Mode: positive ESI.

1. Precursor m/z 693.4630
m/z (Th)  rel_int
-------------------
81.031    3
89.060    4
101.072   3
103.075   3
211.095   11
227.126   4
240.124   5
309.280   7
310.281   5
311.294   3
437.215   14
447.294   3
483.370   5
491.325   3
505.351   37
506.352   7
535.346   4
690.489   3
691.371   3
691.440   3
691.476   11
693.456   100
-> Low-mass fragments fit 103.075 C5H11O2+, 89.060 C4H9O2+. Formula: undetermined. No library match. It comes off at 3148 s.

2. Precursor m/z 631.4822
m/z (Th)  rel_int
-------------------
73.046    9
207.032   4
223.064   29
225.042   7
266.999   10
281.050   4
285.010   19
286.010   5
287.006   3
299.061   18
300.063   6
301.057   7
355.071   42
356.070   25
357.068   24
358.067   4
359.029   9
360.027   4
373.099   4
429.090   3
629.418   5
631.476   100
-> Likely siloxane background ion. It comes off at 3148 s.

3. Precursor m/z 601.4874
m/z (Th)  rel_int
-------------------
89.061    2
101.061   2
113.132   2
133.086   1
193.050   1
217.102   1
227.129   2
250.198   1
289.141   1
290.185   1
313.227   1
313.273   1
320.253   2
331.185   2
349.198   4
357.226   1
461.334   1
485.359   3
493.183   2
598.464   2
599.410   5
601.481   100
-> Low-mass fragments fit 133.086 C6H13O3+, 113.132 C8H17+. Formula: undetermined. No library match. It comes off at 3149 s.

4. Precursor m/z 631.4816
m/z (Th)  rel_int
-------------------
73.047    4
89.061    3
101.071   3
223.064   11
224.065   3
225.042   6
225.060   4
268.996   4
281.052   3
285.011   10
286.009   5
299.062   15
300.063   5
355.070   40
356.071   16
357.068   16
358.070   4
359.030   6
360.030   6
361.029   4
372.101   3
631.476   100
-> Likely siloxane background ion. It comes off at 3150 s.

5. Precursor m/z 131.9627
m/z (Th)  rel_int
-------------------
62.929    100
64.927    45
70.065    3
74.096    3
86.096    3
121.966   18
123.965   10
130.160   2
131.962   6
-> Likely inorganic or metal-containing ion. It comes off at 3152 s.

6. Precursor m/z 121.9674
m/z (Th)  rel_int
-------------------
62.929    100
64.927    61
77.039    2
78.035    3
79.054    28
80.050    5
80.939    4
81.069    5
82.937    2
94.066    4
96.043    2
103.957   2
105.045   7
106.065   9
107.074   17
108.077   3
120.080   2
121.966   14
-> Likely inorganic or metal-containing ion. It comes off at 3155 s.

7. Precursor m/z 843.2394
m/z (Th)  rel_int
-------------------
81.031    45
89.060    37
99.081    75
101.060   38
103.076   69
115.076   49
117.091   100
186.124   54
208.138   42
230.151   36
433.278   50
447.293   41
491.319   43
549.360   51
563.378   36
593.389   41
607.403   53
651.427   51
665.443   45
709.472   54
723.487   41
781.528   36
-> Low-mass fragments fit 117.091 C6H13O2+, 115.076 C6H11O2+, 103.076 C5H11O2+, 101.060 C5H9O2+, 99.081 C6H11O+, 89.060 C4H9O2+. Formula: undetermined. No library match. It comes off at 3156 s.

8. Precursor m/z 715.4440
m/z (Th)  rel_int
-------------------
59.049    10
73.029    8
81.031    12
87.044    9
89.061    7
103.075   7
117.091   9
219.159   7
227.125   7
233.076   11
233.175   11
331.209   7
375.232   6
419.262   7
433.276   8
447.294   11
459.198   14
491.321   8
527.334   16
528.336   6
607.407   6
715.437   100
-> Low-mass fragments fit 117.091 C6H13O2+, 87.044 C4H7O2+, 59.049 C3H7O+. Formula: undetermined. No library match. It comes off at 3157 s.

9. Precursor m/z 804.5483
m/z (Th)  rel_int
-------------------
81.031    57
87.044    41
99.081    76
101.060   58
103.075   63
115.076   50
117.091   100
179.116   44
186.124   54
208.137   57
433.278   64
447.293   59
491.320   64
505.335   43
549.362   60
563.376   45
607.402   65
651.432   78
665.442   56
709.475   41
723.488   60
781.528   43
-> Low-mass fragments fit 117.091 C6H13O2+, 115.076 C6H11O2+, 103.075 C5H11O2+, 101.060 C5H9O2+, 99.081 C6H11O+, 87.044 C4H7O2+. Formula: undetermined. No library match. It comes off at 3158 s.

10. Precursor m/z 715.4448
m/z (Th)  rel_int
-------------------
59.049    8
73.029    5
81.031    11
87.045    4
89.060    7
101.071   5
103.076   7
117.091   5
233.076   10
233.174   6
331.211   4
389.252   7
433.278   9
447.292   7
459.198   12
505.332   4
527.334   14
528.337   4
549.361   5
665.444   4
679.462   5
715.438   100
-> Precursor loses HCl to 679.462. Low-mass fragments fit 117.091 C6H13O2+, 103.076 C5H11O2+, 101.071 C4H9N2O+, 89.060 C4H9O2+, 73.029 C3H5O2+, 59.049 C3H7O+. Formula: undetermined. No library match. It comes off at 3159 s.

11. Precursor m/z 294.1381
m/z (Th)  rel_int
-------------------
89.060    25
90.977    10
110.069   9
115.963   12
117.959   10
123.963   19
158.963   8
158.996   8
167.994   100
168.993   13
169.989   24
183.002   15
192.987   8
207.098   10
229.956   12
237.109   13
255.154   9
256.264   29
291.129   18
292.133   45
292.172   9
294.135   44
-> Low-mass fragments fit 89.060 C4H9O2+. Formula: undetermined. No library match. It comes off at 3159 s.

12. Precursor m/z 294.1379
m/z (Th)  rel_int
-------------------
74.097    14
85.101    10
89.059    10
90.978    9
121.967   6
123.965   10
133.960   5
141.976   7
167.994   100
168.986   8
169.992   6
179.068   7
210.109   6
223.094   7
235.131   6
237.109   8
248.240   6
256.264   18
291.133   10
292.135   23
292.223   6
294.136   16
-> Low-mass fragments fit 85.101 C6H13+, 74.097 C4H12N+. Formula: undetermined. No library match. It comes off at 3160 s.

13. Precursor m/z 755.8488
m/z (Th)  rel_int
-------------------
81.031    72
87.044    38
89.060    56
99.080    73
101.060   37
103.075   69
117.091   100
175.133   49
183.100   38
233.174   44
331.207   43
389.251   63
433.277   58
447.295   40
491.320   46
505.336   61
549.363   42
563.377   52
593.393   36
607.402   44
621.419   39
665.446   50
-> Low-mass fragments fit 117.091 C6H13O2+, 103.075 C5H11O2+, 101.060 C5H9O2+, 99.080 C6H11O+, 89.060 C4H9O2+, 87.044 C4H7O2+. Formula: undetermined. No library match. It comes off at 3162 s.

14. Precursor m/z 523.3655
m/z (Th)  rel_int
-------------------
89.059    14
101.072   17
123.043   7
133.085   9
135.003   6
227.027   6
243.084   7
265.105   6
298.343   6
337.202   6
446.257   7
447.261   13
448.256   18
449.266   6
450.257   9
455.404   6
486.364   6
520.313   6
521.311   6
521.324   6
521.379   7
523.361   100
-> Ion formula probably C28H52NaO7+. The call may need more than this one scan. It comes off at 3164 s.

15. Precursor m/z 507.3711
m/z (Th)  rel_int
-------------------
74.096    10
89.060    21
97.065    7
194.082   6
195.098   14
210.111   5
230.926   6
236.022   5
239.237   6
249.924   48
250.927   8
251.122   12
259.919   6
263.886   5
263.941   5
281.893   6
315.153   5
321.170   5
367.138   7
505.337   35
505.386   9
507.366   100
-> Ion formula probably C28H52NaO6+. The call may need more than this one scan. It comes off at 3167 s.

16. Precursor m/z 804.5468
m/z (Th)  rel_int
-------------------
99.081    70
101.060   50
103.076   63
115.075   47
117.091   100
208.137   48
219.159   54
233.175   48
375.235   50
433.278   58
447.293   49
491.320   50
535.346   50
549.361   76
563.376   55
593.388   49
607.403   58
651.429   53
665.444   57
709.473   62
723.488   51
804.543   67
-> Low-mass fragments fit 117.091 C6H13O2+, 115.075 C6H11O2+, 103.076 C5H11O2+, 101.060 C5H9O2+, 99.081 C6H11O+. Formula: undetermined. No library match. It comes off at 3168 s.

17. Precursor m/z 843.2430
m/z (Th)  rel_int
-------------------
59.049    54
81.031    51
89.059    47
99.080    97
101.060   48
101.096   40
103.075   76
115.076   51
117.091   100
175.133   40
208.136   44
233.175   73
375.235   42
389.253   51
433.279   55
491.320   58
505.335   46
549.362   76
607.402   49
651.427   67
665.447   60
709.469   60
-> Low-mass fragments fit 117.091 C6H13O2+, 115.076 C6H11O2+, 103.075 C5H11O2+, 101.096 C6H13O+, 101.060 C5H9O2+, 99.080 C6H11O+, 89.059 C4H9O2+, 59.049 C3H7O+. Formula: undetermined. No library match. It comes off at 3172 s.

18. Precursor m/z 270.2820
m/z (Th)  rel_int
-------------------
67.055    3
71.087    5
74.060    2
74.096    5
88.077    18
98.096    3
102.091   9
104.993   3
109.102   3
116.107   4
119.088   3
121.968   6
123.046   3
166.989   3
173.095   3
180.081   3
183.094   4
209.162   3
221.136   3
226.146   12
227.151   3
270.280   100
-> C17H36NO+; most likely C17H35NO as [M+H]+. No structure assigned. It comes off at 3174 s.

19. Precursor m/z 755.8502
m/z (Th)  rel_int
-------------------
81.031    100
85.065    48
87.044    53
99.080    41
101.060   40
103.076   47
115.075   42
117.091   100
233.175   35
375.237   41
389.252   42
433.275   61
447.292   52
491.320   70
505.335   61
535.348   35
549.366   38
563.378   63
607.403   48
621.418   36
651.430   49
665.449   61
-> Low-mass fragments fit 117.091 C6H13O2+, 103.076 C5H11O2+, 101.060 C5H9O2+, 99.080 C6H11O+, 87.044 C4H7O2+, 85.065 C5H9O+. Formula: undetermined. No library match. It comes off at 3175 s.

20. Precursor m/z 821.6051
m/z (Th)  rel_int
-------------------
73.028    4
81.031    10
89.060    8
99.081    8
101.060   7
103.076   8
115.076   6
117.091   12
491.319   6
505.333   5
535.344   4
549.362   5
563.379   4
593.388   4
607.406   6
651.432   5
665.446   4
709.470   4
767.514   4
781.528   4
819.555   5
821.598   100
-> Low-mass fragments fit 115.076 C6H11O2+, 103.076 C5H11O2+, 101.060 C5H9O2+, 99.081 C6H11O+, 89.060 C4H9O2+, 73.028 C3H5O2+. Formula: undetermined. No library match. It comes off at 3175 s.

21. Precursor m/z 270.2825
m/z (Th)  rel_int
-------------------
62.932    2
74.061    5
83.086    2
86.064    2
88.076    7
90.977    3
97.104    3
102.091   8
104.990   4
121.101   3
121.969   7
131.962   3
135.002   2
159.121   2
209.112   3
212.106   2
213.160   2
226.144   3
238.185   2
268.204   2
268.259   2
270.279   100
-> Ion formula probably C17H36NO+. It comes off at 3177 s.

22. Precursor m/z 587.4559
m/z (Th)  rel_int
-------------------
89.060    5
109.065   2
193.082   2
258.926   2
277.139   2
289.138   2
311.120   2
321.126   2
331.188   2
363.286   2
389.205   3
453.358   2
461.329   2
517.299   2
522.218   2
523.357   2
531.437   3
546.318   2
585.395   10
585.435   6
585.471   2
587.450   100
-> Low-mass fragments fit 109.065 C7H9O+, 89.060 C4H9O2+. Formula: undetermined. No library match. It comes off at 3181 s.

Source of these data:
Mass spectrometer: maXis
Preparation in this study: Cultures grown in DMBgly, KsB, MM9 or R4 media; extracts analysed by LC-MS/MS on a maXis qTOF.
Medium: MM9
Run type: medium control
Study: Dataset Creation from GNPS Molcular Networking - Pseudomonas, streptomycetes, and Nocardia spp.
